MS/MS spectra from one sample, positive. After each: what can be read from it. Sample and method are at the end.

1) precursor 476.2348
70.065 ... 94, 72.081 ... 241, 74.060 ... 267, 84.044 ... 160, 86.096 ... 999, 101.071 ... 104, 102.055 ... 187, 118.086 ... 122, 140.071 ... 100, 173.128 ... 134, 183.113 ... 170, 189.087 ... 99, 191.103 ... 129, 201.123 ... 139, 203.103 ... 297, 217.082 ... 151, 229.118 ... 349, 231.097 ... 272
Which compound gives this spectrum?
Ion formula probably C19H34N5O9+. The call may need more than this one scan. (p = 0.65). Retention 0.6 min.
Fragment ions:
- 231.097 C9H15N2O5+
- 229.118 C10H17N2O4+
- 217.082 C8H13N2O5+
- 203.103 C8H15N2O4+
- 201.123 C9H17N2O3+
- 191.103 C7H15N2O4+
- 189.087 C7H13N2O4+
- 183.113 C9H15N2O2+
- 173.128 C8H17N2O2+
- 140.071 C7H10NO2+
- 118.086 C5H12NO2+
- 102.055 C4H8NO2+
- 101.071 C4H9N2O+
- 86.096 C5H12N+
- 84.044 C4H6NO+
- 74.060 C3H8NO+
- 72.081 C4H10N+
- 70.065 C4H8N+

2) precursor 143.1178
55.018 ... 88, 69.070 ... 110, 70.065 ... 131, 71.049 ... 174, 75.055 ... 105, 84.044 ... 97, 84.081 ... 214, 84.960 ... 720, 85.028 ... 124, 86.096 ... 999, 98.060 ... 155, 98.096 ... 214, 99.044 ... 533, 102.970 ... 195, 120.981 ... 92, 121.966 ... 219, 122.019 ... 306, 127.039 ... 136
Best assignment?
Ion formula probably C7H15N2O+. May be an in-source fragment. Retention 0.7 min.

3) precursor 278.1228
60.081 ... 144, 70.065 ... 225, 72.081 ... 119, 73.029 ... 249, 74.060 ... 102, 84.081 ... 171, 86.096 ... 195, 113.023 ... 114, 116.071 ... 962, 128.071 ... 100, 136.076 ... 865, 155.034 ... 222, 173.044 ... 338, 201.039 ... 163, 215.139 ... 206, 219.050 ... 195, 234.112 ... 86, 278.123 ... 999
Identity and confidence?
Ion formula probably C11H20NO7+. (p = 0.86). Retention 0.7 min.
Fragment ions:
- 278.123 C11H20NO7+ precursor
- 219.050 C8H11O7+ loss of C3H9N
- 201.039 C8H9O6+ loss of C3H11NO
- 173.044 C7H9O5+ loss of C4H11NO2
- 136.076 C8H10NO+ loss of C3H10O6
- 128.071 C6H10NO2+ loss of C5H10O5
- 116.071 C5H10NO2+ loss of C6H10O5
- 113.023 C5H5O3+ loss of C6H15NO4
- 86.096 C5H12N+ loss of C6H8O7
- 84.081 C5H10N+ loss of C6H10O7
- 74.060 C3H8NO+
- 73.029 C3H5O2+
- 72.081 C4H10N+
- 70.065 C4H8N+
- 60.081 C3H10N+

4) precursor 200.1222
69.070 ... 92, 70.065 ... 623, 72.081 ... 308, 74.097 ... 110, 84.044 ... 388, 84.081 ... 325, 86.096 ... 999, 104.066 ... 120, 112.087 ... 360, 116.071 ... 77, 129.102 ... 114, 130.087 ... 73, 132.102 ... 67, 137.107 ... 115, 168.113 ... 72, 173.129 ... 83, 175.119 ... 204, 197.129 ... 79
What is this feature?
By mass alone: 137.107 C8H13N2+, 86.096 C5H12N+, 84.081 C5H10N+, 74.097 C4H12N+, 72.081 C4H10N+, 70.065 C4H8N+, 69.070 C5H9+. Often a marker: 86.096 (leucine or isoleucine immonium), 84.081 (lysine or pipecolate immonium), 70.065 (proline immonium); isomers are possible. Retention 0.7 min.

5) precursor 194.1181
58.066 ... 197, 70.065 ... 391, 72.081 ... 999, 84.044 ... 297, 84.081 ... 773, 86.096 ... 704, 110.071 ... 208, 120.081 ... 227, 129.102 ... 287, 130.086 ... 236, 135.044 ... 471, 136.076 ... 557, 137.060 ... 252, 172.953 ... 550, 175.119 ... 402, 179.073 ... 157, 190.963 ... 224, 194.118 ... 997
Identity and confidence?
Ion formula probably C11H16NO2+. (p = 0.53). Retention 0.7 min.
Fragment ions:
- 194.118 C11H16NO2+ precursor
- 137.060 C8H9O2+ loss of C3H7N
- 136.076 C8H10NO+ loss of C3H6O
- 135.044 C8H7O2+ loss of C3H9N
- 130.086 C6H12NO2+ loss of C5H4
- 120.081 C8H10N+ loss of C3H6O2
- 86.096 C5H12N+ loss of C6H4O2
- 84.081 C5H10N+ loss of C6H6O2
- 84.044 C4H6NO+ loss of C7H10O
- 72.081 C4H10N+ loss of C7H6O2
- 70.065 C4H8N+ loss of C7H8O2
- 58.066 C3H8N+ loss of C8H8O2

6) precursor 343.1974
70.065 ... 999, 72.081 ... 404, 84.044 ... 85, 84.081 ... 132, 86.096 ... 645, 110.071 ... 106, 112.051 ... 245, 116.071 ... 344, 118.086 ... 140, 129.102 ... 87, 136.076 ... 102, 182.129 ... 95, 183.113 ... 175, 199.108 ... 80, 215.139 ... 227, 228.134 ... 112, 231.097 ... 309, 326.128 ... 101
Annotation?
Tentatively Leu-Asn-Pro, CC(C)CC(N)C(=O)NC(CC(N)=O)C(=O)N1CCCC1C(=O)O or a related isomer (C15H26N4O5, [M+H]+). (p = 0.52). Retention 0.7 min.
Ranked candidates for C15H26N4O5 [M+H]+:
- Leu-Asn-Pro, CC(C)CC(N)C(=O)NC(CC(N)=O)C(=O)N1CCCC1C(=O)O (0.12)
- Ile-Asn-Pro, CCC(C)C(N)C(=O)NC(CC(N)=O)C(=O)N1CCCC1C(=O)O (0.06)
- none of these (0.82)
Fragment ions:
- 231.097 C9H15N2O5+ loss of C6H12N2
- 228.134 C10H18N3O3+ loss of C5H9NO2
- 215.139 C10H19N2O3+ loss of C5H8N2O2
- 199.108 C9H15N2O3+ loss of C6H12N2O2
- 183.113 C9H15N2O2+ loss of C6H12N2O3
- 182.129 C9H16N3O+ loss of C6H11NO4
- 136.076 C8H10NO+
- 129.102 C6H13N2O+
- 118.086 C5H12NO2+
- 116.071 C5H10NO2+
- 112.051 C4H6N3O+
- 110.071 C5H8N3+
- 86.096 C5H12N+
- 84.081 C5H10N+
- 84.044 C4H6NO+
- 72.081 C4H10N+
- 70.065 C4H8N+

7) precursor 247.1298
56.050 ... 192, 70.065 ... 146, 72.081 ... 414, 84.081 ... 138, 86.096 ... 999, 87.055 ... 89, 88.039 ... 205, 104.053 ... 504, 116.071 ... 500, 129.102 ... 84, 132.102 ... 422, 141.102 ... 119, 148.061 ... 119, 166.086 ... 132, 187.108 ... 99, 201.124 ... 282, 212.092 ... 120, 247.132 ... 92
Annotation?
Tentatively Asp-Ile, CCC(C)C(NC(=O)C(N)CC(=O)O)C(=O)O or a related isomer (C10H18N2O5, [M+H]+). Likely class: Carboxylic acids and derivatives. (p = 0.62). Retention 0.7 min.
Ranked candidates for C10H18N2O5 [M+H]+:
- Asp-Ile, CCC(C)C(NC(=O)C(N)CC(=O)O)C(=O)O (0.62)
- aspartylleucine, CC(C)CC(NC(=O)C(N)CC(=O)O)C(=O)O (0.11)
- none of these (0.27)
Fragment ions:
- 212.092 C10H14NO4+ loss of H2O + NH3
- 201.124 C9H17N2O3+ loss of CH2O2
- 187.108 C8H15N2O3+ loss of C2H4O2
- 166.086 C9H12NO2+ loss of CH7NO3
- 148.061 C5H10NO4+ loss of C5H9NO
- 141.102 C7H13N2O+ loss of C3H6O4
- 132.102 C6H14NO2+ loss of C4H5NO3
- 129.102 C6H13N2O+ loss of C4H6O4
- 116.071 C5H10NO2+ loss of C5H9NO3
- 88.039 C3H6NO2+ loss of C7H13NO3
- 87.055 C3H7N2O+ loss of C7H12O4
- 86.096 C5H12N+ loss of C5H7NO5
- 84.081 C5H10N+ loss of C5H9NO5
- 72.081 C4H10N+ loss of C6H9NO5
- 70.065 C4H8N+ loss of C6H11NO5
- 56.050 C3H6N+ loss of C7H13NO5

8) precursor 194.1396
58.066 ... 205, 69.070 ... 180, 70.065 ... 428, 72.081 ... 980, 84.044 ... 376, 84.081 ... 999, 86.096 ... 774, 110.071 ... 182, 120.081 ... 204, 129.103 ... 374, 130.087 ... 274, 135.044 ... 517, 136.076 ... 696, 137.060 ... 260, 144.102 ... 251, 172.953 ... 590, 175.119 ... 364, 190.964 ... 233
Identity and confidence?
By mass alone: 129.103 C6H13N2O+, 120.081 C8H10N+, 86.096 C5H12N+, 72.081 C4H10N+, 58.066 C3H8N+. Often a marker: 120.081 (phenylalanine immonium), 86.096 (leucine or isoleucine immonium); isomers are possible. Candidate ion formulas, none certain: C8H20NO4+ (53% of fragment height). Retention 0.8 min.

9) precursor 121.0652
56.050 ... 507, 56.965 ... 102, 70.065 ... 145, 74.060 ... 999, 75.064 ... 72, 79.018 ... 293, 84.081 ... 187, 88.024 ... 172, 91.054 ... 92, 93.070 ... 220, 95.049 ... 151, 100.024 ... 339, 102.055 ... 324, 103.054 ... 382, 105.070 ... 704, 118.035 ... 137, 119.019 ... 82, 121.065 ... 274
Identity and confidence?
Losses from the precursor: H2O to 103.054, CO to 93.070, C3H6 to 79.018. By mass alone: 105.070 C8H9+, 103.054 C8H7+, 93.070 C7H9+, 91.054 C7H7+, 79.018 C5H3O+. Retention 0.8 min.

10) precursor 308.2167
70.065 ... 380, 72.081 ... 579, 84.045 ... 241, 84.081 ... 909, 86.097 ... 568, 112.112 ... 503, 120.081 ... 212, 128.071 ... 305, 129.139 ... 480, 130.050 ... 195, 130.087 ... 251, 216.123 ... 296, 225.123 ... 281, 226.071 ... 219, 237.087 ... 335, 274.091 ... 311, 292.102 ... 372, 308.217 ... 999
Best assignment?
Ion formula probably C13H30N3O5+. (p = 0.52). Retention 0.8 min.
Ranked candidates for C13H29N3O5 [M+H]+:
- NCCCNCCCCNCC(=O)C(O)C(O)C(O)CO (in silico) (0.12)
- none of these (0.88)
Fragment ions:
- 308.217 C13H30N3O5+ precursor
- 216.123 C10H18NO4+ loss of C3H12N2O
- 130.087 C6H12NO2+ loss of C7H18N2O3
- 130.050 C5H8NO3+ loss of C8H22N2O2
- 129.139 C7H17N2+ loss of C6H13NO5
- 128.071 C6H10NO2+ loss of C7H20N2O3
- 120.081 C8H10N+ loss of C5H20N2O5
- 112.112 C7H14N+ loss of C6H16N2O5
- 86.097 C5H12N+
- 84.081 C5H10N+
- 84.045 C4H6NO+
- 72.081 C4H10N+
- 70.065 C4H8N+

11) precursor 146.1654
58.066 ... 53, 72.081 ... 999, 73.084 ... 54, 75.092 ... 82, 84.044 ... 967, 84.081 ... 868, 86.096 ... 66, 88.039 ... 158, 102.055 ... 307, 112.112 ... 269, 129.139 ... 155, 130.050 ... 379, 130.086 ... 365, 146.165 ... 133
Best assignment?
spermidine, NCCCCNCCCN; C7H19N3, [M+H]+. No standard was run. Some main peaks are unassigned, so the spectrum may be mixed. Retention 0.8 min.

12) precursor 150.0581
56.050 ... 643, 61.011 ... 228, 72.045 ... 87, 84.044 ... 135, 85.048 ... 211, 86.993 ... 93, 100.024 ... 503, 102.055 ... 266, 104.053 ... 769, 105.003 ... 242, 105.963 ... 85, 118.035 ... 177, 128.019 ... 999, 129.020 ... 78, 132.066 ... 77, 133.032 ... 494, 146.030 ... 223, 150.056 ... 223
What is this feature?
The ion is C5H12NO2S+. (p = 1.00). Retention 0.8 min.
Fragment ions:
- 133.032 C5H9O2S+ loss of NH3
- 104.053 C4H10NS+ loss of CH2O2
- 102.055 C4H8NO2+ loss of CH4S
- 84.044 C4H6NO+ loss of CH6OS
- 72.045 C3H6NO+ loss of C2H6OS
- 61.011 C2H5S+ loss of C3H7NO2
- 56.050 C3H6N+ loss of C2H6O2S

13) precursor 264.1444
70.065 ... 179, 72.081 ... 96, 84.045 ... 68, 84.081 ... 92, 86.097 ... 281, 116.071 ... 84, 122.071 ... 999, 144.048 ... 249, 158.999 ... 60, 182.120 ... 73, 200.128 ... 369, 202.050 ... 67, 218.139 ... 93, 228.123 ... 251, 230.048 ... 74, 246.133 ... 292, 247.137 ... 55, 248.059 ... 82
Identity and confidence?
Ion formula probably C11H22NO6+. (p = 0.89). Retention 0.8 min.
Fragment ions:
- 246.133 C11H20NO5+ loss of H2O
- 228.123 C11H18NO4+ loss of 2 H2O
- 218.139 C10H20NO4+ loss of CH2O2
- 200.128 C10H18NO3+ loss of CH2O2 + H2O
- 116.071 C5H10NO2+ loss of C6H12O4
- 86.097 C5H12N+ loss of C6H10O6
- 84.081 C5H10N+ loss of C6H12O6
- 84.045 C4H6NO+ loss of C7H16O5
- 72.081 C4H10N+ loss of C7H12O6
- 70.065 C4H8N+ loss of C7H14O6

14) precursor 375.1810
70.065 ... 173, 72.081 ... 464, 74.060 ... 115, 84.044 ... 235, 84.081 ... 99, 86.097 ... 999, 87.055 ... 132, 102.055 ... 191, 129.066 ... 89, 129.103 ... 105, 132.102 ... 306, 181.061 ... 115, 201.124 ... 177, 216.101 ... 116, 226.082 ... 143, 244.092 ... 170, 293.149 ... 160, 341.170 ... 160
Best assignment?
By mass alone: 132.102 C6H14NO2+, 129.103 C6H13N2O+, 129.066 C5H9N2O2+, 102.055 C4H8NO2+, 87.055 C3H7N2O+, 86.097 C5H12N+, 84.081 C5H10N+, 84.044 C4H6NO+, 74.060 C3H8NO+, 72.081 C4H10N+, 70.065 C4H8N+. Often a marker: 86.097 (leucine or isoleucine immonium), 84.044 (glutamate or glutamine fragment), 70.065 (proline immonium); isomers are possible. Retention 0.9 min.

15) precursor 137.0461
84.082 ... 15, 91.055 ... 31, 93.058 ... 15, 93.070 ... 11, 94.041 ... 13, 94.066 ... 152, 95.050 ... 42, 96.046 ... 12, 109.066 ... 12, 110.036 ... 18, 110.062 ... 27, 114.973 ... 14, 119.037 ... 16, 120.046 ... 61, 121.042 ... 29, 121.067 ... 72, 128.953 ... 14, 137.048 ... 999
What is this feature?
Losses from the precursor: HCN to 110.036, CO2 to 93.058. Retention 0.9 min.

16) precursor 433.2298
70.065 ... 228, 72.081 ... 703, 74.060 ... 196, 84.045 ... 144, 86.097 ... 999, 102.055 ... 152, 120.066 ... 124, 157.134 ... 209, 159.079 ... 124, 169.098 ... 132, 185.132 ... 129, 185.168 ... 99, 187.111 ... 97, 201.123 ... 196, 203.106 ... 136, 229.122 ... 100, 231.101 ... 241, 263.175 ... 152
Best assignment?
C18H33N4O8+; most likely C18H32N4O8 as [M+H]+. No structure assigned. A better scan would help confirm this. (p = 0.88). Retention 0.9 min.
Fragment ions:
- 263.175 C15H23N2O2+ loss of C3H10N2O6
- 231.101 C14H15O3+
- 229.122 C15H17O2+
- 203.106 C13H15O2+
- 201.123 C9H17N2O3+
- 185.132 C14H17+
- 169.098 C8H13N2O2+
- 159.079 C9H9N3+•
- 157.134 C8H17N2O+
- 120.066 C4H10NO3+
- 102.055 C4H8NO2+
- 86.097 C5H12N+
- 84.045 C4H6NO+
- 74.060 C3H8NO+
- 72.081 C4H10N+
- 70.065 C4H8N+

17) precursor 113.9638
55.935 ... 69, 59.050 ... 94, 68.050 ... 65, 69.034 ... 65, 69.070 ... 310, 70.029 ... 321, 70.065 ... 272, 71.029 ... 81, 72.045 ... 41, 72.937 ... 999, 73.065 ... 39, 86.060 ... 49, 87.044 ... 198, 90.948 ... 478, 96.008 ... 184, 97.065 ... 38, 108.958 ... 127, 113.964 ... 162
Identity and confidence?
Reads as iron adduct ion (FeC2H4NO+). (p = 0.97). Retention 0.9 min.

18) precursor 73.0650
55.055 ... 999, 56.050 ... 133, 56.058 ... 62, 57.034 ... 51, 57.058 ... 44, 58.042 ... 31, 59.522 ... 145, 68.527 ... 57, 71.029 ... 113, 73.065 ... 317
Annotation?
C4H9O+; most likely C4H8O as [M+H]+. No structure assigned. (p = 0.99). Retention 0.9 min.
Ranked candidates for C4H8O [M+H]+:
- 2-methylpropanal, CC(C)C=O (0.39)
- Butanone, CCC(C)=O (0.11)
- none of these (0.50)
Fragment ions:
- 73.065 C4H9O+ precursor
- 57.034 C3H5O+ loss of CH4
- 55.055 C4H7+ loss of H2O

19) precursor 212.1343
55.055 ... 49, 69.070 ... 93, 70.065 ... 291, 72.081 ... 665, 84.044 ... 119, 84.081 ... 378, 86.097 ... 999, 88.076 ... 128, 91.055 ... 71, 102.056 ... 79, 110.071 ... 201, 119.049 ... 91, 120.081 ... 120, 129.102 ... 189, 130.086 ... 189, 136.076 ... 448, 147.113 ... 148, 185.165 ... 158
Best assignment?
Unknown. Retention 1.0 min.

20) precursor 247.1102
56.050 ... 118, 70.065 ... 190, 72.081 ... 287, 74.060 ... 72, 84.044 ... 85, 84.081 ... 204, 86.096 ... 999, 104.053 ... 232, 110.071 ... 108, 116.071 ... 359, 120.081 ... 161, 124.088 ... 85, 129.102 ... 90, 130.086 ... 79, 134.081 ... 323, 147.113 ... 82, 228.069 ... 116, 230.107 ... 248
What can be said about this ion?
Tentatively Methionylproline, CSCCC(N)C(=O)N1CCCC1C(=O)O or a related isomer (C10H18N2O3S, [M+H]+). (p = 0.65). Retention 1.0 min.
Ranked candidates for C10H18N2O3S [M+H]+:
- Methionylproline, CSCCC(N)C(=O)N1CCCC1C(=O)O (0.65)
- none of these (0.35)
Fragment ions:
- 147.113 C6H15N2O2+ loss of C4H4OS
- 134.081 C5H12NO3+ loss of C5H7NS
- 130.086 C6H12NO2+ loss of C4H7NOS
- 129.102 C6H13N2O+ loss of C4H6O2S
- 120.081 C8H10N+ loss of C2H9NO3S
- 116.071 C5H10NO2+ loss of C5H9NOS
- 104.053 C4H10NS+ loss of C6H9NO3
- 86.096 C5H12N+ loss of C5H7NO3S
- 84.081 C5H10N+ loss of C5H9NO3S
- 84.044 C4H6NO+ loss of C6H13NO2S
- 74.060 C3H8NO+ loss of C7H11NO2S
- 72.081 C4H10N+ loss of C6H9NO3S
- 70.065 C4H8N+ loss of C6H11NO3S
- 56.050 C3H6N+ loss of C7H13NO3S

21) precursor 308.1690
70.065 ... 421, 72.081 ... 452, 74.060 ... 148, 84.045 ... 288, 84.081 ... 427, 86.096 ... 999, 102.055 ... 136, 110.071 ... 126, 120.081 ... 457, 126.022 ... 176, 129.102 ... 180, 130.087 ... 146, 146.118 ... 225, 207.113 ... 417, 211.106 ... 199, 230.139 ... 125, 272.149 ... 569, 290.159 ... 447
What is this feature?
Ion formula probably C13H26NO7+. (p = 0.52). Retention 1.0 min.
Fragment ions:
- 290.159 C13H24NO6+ loss of H2O
- 272.149 C13H22NO5+ loss of 2 H2O
- 230.139 C11H20NO4+ loss of C2H6O3
- 146.118 C7H16NO2+ loss of C6H10O5
- 130.087 C6H12NO2+ loss of C7H14O5
- 120.081 C8H10N+ loss of C5H16O7
- 102.055 C4H8NO2+
- 86.096 C5H12N+
- 84.081 C5H10N+
- 84.045 C4H6NO+
- 74.060 C3H8NO+
- 72.081 C4H10N+
- 70.065 C4H8N+

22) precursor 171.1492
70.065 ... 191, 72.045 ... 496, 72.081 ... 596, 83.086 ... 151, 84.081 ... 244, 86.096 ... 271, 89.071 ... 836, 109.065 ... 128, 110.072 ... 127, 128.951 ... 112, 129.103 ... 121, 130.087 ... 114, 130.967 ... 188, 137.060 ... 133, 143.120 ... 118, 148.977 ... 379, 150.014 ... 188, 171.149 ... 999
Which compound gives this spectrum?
C9H19N2O+; most likely C9H18N2O as [M+H]+. No structure assigned. (p = 0.87). Retention 1.0 min.
Fragment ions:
- 171.149 C9H19N2O+ precursor
- 129.103 C6H13N2O+ loss of C3H6
- 89.071 C3H9N2O+ loss of C6H10
- 86.096 C5H12N+ loss of C4H7NO
- 84.081 C5H10N+ loss of C4H9NO
- 83.086 C6H11+ loss of C3H8N2O
- 72.081 C4H10N+ loss of C5H9NO
- 72.045 C3H6NO+ loss of C6H13N
- 70.065 C4H8N+ loss of C5H11NO

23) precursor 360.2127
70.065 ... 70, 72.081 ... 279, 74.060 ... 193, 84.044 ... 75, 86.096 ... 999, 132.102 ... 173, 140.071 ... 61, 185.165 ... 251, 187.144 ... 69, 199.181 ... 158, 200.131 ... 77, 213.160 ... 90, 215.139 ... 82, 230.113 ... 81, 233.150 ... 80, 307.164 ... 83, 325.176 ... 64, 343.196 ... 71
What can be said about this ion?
Tentatively Leu-Val-Glu, CC(C)CC(N)C(=O)NC(C(=O)NC(CCC(=O)O)C(=O)O)C(C)C or a related isomer (C16H29N3O6, [M+H]+). (p = 0.50). Retention 1.0 min.
Ranked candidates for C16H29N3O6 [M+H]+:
- Leu-Val-Glu, CC(C)CC(N)C(=O)NC(C(=O)NC(CCC(=O)O)C(=O)O)C(C)C (0.08)
- Val-Leu-Glu, CC(C)CC(NC(=O)C(N)C(C)C)C(=O)NC(CCC(=O)O)C(=O)O (0.06)
- none of these (0.86)
Fragment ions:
- 325.176 C16H25N2O5+ loss of H2O + NH3
- 307.164 C16H23N2O4+ loss of 2 H2O + NH3
- 233.150 C10H21N2O4+ loss of C6H9NO2
- 230.113 C9H16N3O4+ loss of C7H14O2
- 215.139 C10H19N2O3+ loss of C6H11NO3
- 213.160 C11H21N2O2+ loss of C5H9NO4
- 199.181 C11H23N2O+ loss of C5H7NO5
- 187.144 C9H19N2O2+ loss of C7H11NO4
- 185.165 C10H21N2O+ loss of C6H9NO5
- 140.071 C7H10NO2+
- 132.102 C6H14NO2+
- 86.096 C5H12N+
- 84.044 C4H6NO+
- 74.060 C3H8NO+
- 72.081 C4H10N+
- 70.065 C4H8N+

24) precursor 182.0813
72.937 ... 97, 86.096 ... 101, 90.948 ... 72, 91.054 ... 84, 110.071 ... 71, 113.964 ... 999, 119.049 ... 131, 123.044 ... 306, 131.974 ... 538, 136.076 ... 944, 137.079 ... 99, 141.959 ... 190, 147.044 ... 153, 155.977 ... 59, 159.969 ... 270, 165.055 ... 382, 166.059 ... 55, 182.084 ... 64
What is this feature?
The ion is C9H12NO3+. May be an in-source fragment. Retention 1.0 min.

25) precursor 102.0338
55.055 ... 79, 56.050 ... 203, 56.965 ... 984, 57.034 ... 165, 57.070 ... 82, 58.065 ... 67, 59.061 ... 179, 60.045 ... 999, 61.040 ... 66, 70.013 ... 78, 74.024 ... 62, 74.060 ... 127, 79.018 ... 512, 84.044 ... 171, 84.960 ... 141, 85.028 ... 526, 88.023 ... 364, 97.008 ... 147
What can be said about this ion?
No annotation. Retention 1.0 min.

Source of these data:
Sample origin: Mus musculus
Acquired on: Q-Exactive
Preparation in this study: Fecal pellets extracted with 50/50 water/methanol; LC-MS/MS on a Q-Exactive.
Cage: 11
Dose: 4 weeks
Extract: 50/50 water/methanol
Setting: On counter
Medium: high-fat diet
Time: collection 9
Latitude and longitude as deposited: 32.84 N, 117.26 W
Genotype: LDLR knockout
Treatment: room air control
Material: feces
Project: Mouse Fecal Metabolites
